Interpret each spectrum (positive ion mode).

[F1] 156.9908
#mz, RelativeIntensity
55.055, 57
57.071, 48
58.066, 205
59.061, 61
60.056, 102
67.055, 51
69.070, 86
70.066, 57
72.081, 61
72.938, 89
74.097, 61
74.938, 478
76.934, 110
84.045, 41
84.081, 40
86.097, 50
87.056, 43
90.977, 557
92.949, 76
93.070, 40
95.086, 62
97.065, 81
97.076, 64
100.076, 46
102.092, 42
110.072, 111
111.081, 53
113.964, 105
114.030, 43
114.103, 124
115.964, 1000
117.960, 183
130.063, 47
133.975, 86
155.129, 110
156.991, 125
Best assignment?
Reads as inorganic or metal-containing ion. A better scan would help confirm this. Confidence 0.78. Eluted at 337 s.

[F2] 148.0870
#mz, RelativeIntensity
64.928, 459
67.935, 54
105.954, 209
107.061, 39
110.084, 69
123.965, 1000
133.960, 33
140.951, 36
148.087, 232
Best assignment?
Best ion formula, uncertain: C8H10N3+. A better scan would help confirm this. Much of the strong signal is not assigned to this ion. Eluted at 337 s.

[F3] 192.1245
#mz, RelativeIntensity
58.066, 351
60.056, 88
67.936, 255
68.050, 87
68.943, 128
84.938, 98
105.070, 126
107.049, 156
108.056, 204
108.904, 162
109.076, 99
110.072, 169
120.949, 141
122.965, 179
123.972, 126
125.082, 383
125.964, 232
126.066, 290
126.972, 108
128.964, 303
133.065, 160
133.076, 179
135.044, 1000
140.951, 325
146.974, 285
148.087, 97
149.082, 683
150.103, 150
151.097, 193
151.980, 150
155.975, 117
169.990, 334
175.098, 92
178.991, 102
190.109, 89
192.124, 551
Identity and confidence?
Best ion formula, uncertain: C9H14N5+. A better scan would help confirm this. Much of the strong signal is not assigned to this ion. Eluted at 338 s.

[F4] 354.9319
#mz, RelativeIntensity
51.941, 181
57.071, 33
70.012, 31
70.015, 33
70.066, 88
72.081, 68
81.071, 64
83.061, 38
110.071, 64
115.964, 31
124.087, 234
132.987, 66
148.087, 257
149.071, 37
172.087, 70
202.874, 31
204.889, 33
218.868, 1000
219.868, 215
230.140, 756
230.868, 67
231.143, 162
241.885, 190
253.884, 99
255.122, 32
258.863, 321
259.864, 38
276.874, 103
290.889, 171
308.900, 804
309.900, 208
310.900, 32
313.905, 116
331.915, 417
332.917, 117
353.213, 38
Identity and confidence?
Reads as inorganic or metal-containing ion. Confidence 0.80. Eluted at 339 s.

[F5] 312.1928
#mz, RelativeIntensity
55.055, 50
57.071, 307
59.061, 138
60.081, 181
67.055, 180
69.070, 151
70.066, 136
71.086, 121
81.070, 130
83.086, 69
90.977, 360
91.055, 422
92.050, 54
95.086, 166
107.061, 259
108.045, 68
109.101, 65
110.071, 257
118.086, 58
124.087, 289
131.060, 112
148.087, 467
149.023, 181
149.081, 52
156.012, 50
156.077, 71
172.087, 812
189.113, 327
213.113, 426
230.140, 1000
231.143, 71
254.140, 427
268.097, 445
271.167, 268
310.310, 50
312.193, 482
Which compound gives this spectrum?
Formula candidates: C16H22N7+, score 0.12. By mass alone: 156.077 C6H10N3O2+, 148.087 C8H10N3+, 124.087 C6H10N3+, 118.086 C5H12NO2+, 110.071 C5H8N3+, 109.101 C8H13+, 108.045 C6H6NO+, 107.061 C6H7N2+, 95.086 C7H11+, 92.050 C6H6N+, 91.055 C7H7+, 83.086 C6H11+, 81.070 C6H9+, 71.086 C5H11+, 70.066 C4H8N+, 69.070 C5H9+, 67.055 C5H7+. Often a marker: 110.071 (histidine immonium), 91.055 (benzyl or tropylium); isomers are possible. Eluted at 339 s.

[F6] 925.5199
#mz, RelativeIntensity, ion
67.055, 278, C5H7+
69.070, 128, C5H9+
79.055, 91, C6H7+
81.070, 265, C6H9+
83.086, 55, C6H11+
91.055, 69, C7H7+
93.070, 108, C7H9+
95.086, 210, C7H11+
97.102, 34, 
98.985, 73, H4O4P+
105.070, 43, C8H9+
107.086, 47, C8H11+
109.101, 89, C8H13+
119.086, 38, 
121.102, 48, C9H13+
133.101, 35, 
155.010, 74, C3H8O5P+
337.273, 1000, C21H37O3+
338.277, 214, 
473.266, 39, 
Best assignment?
Tentatively CCCCCC=CCC=CCCCCCCCC(=O)OCC(O)COP(=O)(O)OCC(O)COP(=O)(O)OCC(O)COC(=O)CCCCCCCC=CCC=CCCCCC or a related isomer (C45H82O15P2, [M+H]+). Confidence 0.52. Eluted at 339 s.
Structure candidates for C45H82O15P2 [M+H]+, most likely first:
- CCCCCC=CCC=CCCCCCCCC(=O)OCC(O)COP(=O)(O)OCC(O)COP(=O)(O)OCC(O)COC(=O)CCCCCCCC=CCC=CCCCCC: 0.52
- none of these: 0.48

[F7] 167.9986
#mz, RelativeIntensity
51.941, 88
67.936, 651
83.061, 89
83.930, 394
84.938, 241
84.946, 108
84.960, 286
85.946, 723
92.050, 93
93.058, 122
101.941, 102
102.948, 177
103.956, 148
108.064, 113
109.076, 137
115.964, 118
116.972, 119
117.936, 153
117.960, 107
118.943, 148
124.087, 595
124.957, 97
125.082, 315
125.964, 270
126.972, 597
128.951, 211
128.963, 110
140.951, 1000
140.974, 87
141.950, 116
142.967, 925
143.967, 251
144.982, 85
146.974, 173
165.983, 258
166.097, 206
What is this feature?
Reads as inorganic or metal-containing ion. Confidence 0.80. Eluted at 339 s.

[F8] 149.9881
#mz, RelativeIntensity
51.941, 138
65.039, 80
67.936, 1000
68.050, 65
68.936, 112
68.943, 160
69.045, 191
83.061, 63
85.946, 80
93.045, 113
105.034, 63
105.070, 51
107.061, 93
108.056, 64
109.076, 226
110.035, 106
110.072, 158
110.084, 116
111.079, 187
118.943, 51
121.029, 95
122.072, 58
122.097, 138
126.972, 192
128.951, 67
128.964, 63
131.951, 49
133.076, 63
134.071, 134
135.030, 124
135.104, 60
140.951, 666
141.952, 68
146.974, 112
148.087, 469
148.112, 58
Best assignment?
Not annotated. Eluted at 339 s.

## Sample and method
Source: Mus musculus
Mass spectrometer: Q Exactive
Run details: method: C8 column, positive mode, Q Exactive; run type: standard
Study: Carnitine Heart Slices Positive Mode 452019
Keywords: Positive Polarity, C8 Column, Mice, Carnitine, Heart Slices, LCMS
